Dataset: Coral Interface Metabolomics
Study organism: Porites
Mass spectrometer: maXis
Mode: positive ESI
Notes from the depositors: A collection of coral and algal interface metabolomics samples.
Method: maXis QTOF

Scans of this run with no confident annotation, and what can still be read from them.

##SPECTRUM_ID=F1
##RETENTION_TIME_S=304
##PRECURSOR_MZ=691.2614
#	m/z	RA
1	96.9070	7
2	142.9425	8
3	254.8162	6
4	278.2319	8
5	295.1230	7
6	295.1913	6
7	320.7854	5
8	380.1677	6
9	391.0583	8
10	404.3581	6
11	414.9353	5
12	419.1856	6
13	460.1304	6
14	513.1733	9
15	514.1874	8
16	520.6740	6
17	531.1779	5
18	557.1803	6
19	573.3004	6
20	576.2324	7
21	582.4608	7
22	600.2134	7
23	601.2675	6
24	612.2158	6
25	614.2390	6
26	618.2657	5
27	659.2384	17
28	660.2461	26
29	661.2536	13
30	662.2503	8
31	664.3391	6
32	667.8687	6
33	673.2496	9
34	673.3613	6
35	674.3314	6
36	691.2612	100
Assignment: Mass differences fit H2O to 673.2496, CH2O to 661.2536, CH4O to 659.2384. Formula candidates: C38H40N2NaO9+ (82% of fragment height). If right, neutral C38H40N2O9, [M+Na]+. If C38H40N2NaO9+: fragments: 673.2496 C38H38N2NaO8+, 661.2536 C37H38N2NaO8+, 659.2384 C37H36N2NaO8+, 514.1874 C30H28NO7+, 419.1856 C26H27O5+, 380.1677 C17H27NNaO7+, 295.1913 C17H27O4+, 295.1230 C21H15N2+.

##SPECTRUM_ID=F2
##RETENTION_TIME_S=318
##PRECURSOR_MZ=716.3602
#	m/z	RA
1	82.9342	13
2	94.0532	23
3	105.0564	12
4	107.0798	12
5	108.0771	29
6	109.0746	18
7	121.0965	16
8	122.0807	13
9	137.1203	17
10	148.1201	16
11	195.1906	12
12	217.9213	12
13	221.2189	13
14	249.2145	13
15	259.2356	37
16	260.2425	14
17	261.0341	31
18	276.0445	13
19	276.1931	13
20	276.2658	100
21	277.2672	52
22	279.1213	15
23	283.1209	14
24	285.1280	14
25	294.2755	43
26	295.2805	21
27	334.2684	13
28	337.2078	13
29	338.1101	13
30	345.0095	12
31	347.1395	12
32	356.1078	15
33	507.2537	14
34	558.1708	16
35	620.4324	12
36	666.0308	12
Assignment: Small ions: 122.0807 C4H12NO3+, 121.0965 C4H13N2O2+.

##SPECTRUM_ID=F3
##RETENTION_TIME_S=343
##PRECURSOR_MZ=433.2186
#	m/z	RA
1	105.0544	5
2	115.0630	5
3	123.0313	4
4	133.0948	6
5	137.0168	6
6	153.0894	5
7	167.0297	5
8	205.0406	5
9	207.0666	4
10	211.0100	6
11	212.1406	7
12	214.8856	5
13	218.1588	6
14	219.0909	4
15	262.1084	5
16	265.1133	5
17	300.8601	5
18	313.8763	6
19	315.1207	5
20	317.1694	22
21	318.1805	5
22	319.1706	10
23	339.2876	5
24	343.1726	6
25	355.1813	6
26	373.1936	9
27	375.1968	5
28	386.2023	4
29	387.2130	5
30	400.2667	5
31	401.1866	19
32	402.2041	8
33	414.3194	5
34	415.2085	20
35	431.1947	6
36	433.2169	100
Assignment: Mass differences fit H2O to 415.2085, CH2O2 to 387.2130. Small ions: 105.0544 C4H9O3+.

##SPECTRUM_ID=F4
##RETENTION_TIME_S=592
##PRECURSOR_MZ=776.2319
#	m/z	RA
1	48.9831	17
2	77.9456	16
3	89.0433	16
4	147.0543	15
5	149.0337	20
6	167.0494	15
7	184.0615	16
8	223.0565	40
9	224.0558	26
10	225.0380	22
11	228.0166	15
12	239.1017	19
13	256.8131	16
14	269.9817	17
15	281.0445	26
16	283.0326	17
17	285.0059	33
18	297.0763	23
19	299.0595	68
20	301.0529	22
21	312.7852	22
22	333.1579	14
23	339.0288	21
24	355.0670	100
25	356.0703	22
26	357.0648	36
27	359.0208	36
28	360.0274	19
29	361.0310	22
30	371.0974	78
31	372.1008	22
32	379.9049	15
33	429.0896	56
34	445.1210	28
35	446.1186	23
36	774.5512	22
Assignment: Reads as siloxane background ion. This scan alone may not settle the call. Estimated probability 0.93.

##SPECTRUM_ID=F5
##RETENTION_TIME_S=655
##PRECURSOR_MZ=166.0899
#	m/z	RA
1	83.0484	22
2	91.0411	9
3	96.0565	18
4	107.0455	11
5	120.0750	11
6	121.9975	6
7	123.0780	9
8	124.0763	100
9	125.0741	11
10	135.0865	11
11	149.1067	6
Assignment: Not annotated.
